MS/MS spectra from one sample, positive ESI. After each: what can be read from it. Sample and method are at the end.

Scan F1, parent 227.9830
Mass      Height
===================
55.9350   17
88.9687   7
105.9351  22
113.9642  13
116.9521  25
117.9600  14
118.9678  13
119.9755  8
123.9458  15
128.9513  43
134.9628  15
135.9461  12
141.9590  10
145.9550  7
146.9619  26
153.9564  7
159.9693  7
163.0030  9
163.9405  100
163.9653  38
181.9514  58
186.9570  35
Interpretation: Reads as inorganic or metal-containing ion. It comes off at 0.1 min.

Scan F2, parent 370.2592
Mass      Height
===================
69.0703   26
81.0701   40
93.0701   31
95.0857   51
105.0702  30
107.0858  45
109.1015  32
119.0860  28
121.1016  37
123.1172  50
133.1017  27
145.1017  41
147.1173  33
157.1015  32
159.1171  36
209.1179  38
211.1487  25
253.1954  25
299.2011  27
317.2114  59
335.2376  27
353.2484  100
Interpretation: Fragment formulas: 317.2114 C20H29O3+, 145.1017 C11H13+, 123.1172 C9H15+, 107.0858 C8H11+, 95.0857 C7H11+, 81.0701 C6H9+. Likely formula C20H32O5 ([M+NH4]+, ion C20H36NO5+). It comes off at 3.6 min.

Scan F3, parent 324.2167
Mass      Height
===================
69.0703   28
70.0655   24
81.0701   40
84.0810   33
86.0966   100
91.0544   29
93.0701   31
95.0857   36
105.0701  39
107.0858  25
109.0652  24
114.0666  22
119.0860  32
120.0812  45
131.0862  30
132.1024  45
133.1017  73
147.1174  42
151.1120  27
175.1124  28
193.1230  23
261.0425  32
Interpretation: Assigned ions: 147.1174 C11H15+, 133.1017 C10H13+, 132.1024 C6H14NO2+, 120.0812 C8H10N+, 86.0966 C5H12N+, 81.0701 C6H9+. [M+H]+ of C18H29NO4; probably JA-L-Ile, CCC=CCC1C(=O)CCC1CC(=O)NC(C(=O)O)C(C)CC or a near isomer. It comes off at 2.8 min.
Structure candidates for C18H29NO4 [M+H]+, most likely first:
JA-L-Ile, CCC=CCC1C(=O)CCC1CC(=O)NC(C(=O)O)C(C)CC, p=0.37
CCC=CCC1C(=O)CCC1CC(=O)NC(CC(C)C)C(=O)O, p=0.18
other, p=0.45

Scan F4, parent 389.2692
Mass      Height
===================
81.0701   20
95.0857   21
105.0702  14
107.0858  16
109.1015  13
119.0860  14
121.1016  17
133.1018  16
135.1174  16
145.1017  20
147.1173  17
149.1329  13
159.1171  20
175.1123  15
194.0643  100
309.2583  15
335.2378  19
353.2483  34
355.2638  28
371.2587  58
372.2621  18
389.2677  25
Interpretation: Losses from the precursor: H2O to 371.2587, 2 H2O to 353.2483, 3 H2O to 335.2378. Peaks explained: 371.2587 C24H35O3+, 353.2483 C24H33O2+, 159.1171 C12H15+, 95.0857 C7H11+. Composition C24H37O4+; not identified further. Likely class: Steroids and steroid derivatives. It comes off at 4.2 min.
Structure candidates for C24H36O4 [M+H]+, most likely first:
3,6-Diketocholanic acid, CC(CCC(=O)O)C1CCC2C3CC(=O)C4CC(=O)CCC4(C)C3CCC12C, p=0.07
3beta-Hydroxy-7-oxochol-5-en-24-oic Acid, CC(CCC(=O)O)C1CCC2C3C(=O)C=C4CC(O)CCC4(C)C3CCC12C, p=0.06
other, p=0.87

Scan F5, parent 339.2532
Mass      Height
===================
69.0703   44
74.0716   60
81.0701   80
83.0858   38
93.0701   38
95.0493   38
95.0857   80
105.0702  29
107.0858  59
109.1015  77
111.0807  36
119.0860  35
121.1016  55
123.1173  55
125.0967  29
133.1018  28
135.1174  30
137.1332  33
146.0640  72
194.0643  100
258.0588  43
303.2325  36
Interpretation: Losses from the precursor: 2 H2O to 303.2325. Fragment formulas: 109.1015 C8H13+, 95.0857 C7H11+, 81.0701 C6H9+. Composition C20H35O4+; not identified further. It comes off at 3.7 min.

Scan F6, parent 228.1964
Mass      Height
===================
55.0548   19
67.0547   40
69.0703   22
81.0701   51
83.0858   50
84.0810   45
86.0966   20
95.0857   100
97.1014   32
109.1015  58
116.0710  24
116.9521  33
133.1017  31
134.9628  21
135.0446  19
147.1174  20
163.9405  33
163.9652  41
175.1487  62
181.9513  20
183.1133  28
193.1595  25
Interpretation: Losses from the precursor: H2O + NH3 to 193.1595. Assigned ions: 175.1487 C13H19+, 95.0857 C7H11+. Likely formula C13H25NO2 ([M+H]+, ion C13H26NO2+). It comes off at 4.1 min.

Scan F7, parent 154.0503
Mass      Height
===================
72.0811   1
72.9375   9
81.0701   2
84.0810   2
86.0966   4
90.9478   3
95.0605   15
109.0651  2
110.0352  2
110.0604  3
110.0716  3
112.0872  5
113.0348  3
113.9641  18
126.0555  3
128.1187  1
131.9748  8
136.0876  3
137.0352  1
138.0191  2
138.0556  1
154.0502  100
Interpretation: Losses from the precursor: CO to 126.0555, CO2 to 110.0604. Main product ions: 138.0191 C6H4NO3+, 126.0555 C6H8NO2+, 110.0604 C6H8NO+. Best ion formula, uncertain: C7H8NO3+. It comes off at 0.6 min.

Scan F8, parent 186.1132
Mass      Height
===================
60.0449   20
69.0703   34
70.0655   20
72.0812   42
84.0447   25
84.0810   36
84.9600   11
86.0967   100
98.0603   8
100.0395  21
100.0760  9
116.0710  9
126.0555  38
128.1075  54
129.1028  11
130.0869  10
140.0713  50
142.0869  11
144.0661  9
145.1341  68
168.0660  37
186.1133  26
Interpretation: Losses from the precursor: C2H6O to 140.0713. Best ion formula, uncertain: C9H16NO3+. A better scan would help confirm this. It comes off at 0.7 min.

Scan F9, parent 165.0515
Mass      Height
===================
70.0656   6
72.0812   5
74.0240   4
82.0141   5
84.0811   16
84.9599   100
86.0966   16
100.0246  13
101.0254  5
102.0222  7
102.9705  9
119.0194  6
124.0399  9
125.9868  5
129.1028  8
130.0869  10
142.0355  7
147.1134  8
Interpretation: Unassigned. It comes off at 0.3 min.

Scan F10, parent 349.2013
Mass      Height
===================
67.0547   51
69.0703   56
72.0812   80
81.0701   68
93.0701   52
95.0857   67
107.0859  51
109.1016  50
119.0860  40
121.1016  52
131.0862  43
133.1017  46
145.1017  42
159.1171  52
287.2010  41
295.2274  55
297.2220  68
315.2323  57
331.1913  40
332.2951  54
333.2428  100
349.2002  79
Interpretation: Losses from the precursor: H2O to 331.1913. Fragments: 95.0857 C7H11+, 81.0701 C6H9+, 69.0703 C5H9+. Likely formula C20H28O5 ([M+H]+, ion C20H29O5+). It comes off at 4.2 min.

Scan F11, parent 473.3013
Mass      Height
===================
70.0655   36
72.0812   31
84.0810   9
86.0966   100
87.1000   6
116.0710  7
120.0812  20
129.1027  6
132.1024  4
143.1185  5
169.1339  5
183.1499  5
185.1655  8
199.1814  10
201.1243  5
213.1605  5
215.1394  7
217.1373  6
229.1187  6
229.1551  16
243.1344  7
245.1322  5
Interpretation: Candidate ion formulas, none certain: C27H41N2O5+ (score 0.74, explains 93%). Assuming C27H41N2O5+: fragment formulas: 120.0812 C8H10N+, 86.0966 C5H12N+, 72.0812 C4H10N+, 70.0655 C4H8N+. It comes off at 2.6 min.

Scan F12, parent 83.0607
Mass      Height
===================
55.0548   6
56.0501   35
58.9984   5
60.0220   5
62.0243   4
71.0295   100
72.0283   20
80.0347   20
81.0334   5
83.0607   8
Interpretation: Losses from the precursor: HCN to 56.0501. Best ion formula, uncertain: C4H7N2+. A better scan would help confirm this. Much of the strong signal is not assigned to this ion. It comes off at 0.5 min.

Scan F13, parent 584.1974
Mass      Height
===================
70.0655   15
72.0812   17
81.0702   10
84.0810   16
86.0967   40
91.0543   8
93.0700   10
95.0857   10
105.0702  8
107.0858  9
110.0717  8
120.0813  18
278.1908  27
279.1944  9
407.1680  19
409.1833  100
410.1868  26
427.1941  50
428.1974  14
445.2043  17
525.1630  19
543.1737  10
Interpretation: Low-mass fragments fit 120.0813 C8H10N+, 95.0857 C7H11+, 93.0700 C7H9+, 86.0967 C5H12N+, 84.0810 C5H10N+, 81.0702 C6H9+, 72.0812 C4H10N+, 70.0655 C4H8N+. It comes off at 3.7 min.

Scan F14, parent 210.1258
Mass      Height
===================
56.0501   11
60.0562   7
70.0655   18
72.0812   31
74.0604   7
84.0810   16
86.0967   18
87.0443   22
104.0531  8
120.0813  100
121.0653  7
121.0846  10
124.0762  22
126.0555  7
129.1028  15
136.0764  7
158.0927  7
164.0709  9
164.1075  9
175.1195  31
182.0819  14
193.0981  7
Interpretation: Low-mass fragments fit 129.1028 C6H13N2O+, 124.0762 C7H10NO+, 120.0813 C8H10N+, 87.0443 C4H7O2+, 86.0967 C5H12N+, 84.0810 C5H10N+, 72.0812 C4H10N+, 70.0655 C4H8N+. It comes off at 0.5 min.

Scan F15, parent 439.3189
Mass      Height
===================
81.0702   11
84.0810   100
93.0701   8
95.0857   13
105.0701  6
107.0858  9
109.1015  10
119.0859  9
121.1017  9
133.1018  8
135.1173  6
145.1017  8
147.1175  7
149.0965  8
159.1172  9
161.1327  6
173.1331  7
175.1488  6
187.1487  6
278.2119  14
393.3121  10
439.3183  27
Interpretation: Best ion formula, uncertain: C24H43N2O5+. This ion alone may not settle the call. It comes off at 4.2 min.

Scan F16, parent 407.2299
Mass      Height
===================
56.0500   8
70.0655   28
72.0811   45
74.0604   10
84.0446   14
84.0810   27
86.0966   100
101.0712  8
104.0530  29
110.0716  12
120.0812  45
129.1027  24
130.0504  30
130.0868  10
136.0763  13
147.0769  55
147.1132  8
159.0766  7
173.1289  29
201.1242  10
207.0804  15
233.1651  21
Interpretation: Main product ions: 147.0769 C5H11N2O3+, 86.0966 C5H12N+. [M+H]+ of C20H30N4O5; a weak lead is Leu-Phe-Gln, CC(C)CC(N)C(=O)NC(Cc1ccccc1)C(=O)NC(CCC(N)=O)C(=O)O or something close to it. Likely class: Polypeptides. It comes off at 1.6 min.
Structure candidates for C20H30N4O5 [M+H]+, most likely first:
Leu-Phe-Gln, CC(C)CC(N)C(=O)NC(Cc1ccccc1)C(=O)NC(CCC(N)=O)C(=O)O, p=0.20
Ile-Phe-Gln, CCC(C)C(N)C(=O)NC(Cc1ccccc1)C(=O)NC(CCC(N)=O)C(=O)O, p=0.18
other, p=0.62

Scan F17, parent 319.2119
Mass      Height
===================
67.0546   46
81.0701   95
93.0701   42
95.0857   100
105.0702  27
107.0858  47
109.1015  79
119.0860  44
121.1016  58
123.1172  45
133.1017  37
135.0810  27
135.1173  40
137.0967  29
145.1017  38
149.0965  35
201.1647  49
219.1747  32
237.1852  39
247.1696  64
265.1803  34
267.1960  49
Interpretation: Losses from the precursor: 3 H2O to 265.1803. Low-mass fragments fit 123.1172 C9H15+, 119.0860 C9H11+, 109.1015 C8H13+, 107.0858 C8H11+, 95.0857 C7H11+, 93.0701 C7H9+, 81.0701 C6H9+, 67.0546 C5H7+. It comes off at 3.2 min.

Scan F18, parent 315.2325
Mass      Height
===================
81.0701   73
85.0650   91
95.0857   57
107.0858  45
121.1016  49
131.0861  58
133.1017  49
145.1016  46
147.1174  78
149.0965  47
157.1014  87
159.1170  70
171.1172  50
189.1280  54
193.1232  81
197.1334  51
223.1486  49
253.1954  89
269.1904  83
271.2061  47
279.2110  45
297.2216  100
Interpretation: Losses from the precursor: H2O to 297.2216, 2 H2O to 279.2110, C2H6O to 269.1904. Low-mass fragments fit 171.1172 C13H15+, 159.1170 C12H15+, 157.1014 C12H13+, 147.1174 C11H15+, 131.0861 C10H11+, 95.0857 C7H11+, 85.0650 C5H9O+, 81.0701 C6H9+. It comes off at 4.1 min.

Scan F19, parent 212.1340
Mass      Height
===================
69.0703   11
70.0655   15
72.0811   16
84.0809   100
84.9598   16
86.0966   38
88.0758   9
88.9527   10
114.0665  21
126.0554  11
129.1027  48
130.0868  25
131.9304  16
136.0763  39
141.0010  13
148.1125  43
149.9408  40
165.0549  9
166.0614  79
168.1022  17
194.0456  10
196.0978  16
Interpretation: No confident match or formula. It comes off at 1.2 min.

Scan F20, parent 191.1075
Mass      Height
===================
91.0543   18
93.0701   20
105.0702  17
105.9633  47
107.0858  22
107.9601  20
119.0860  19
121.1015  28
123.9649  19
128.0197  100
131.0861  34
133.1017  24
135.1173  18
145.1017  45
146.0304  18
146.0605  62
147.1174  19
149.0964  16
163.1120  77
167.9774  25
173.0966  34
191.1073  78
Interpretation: Losses from the precursor: H2O to 173.0966, CO to 163.1120, CH2O2 to 145.1017, C2H4O2 to 131.0861. Main product ions: 163.1120 C11H15O+, 145.1017 C11H13+. Best ion formula, uncertain: C12H15O2+. It comes off at 3.0 min.

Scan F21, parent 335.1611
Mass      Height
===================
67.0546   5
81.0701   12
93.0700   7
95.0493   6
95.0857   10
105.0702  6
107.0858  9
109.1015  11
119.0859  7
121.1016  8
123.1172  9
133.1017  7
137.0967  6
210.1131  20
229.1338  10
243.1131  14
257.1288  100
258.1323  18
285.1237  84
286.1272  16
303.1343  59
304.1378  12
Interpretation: Losses from the precursor: CH4O to 303.1343. Peaks explained: 303.1343 C16H19N2O4+, 285.1237 C16H17N2O3+, 257.1288 C15H17N2O2+. Likely formula C17H22N2O5 ([M+H]+, ion C17H23N2O5+). It comes off at 3.0 min.

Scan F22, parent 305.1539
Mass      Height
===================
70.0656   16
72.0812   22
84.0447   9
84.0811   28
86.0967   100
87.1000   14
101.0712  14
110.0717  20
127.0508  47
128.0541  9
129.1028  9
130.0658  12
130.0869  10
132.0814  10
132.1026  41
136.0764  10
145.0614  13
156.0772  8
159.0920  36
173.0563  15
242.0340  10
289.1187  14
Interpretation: Likely formula C12H21N3O6 ([M+H]+, ion C12H22N3O6+). The selected precursor is its M+1 isotope peak. It comes off at 0.8 min.

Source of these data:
Source: Mus musculus
Mass spectrometer: Q Exactive
Study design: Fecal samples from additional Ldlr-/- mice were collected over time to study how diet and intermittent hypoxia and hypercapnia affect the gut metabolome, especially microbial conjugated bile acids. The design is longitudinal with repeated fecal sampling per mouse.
Material: feces
Study: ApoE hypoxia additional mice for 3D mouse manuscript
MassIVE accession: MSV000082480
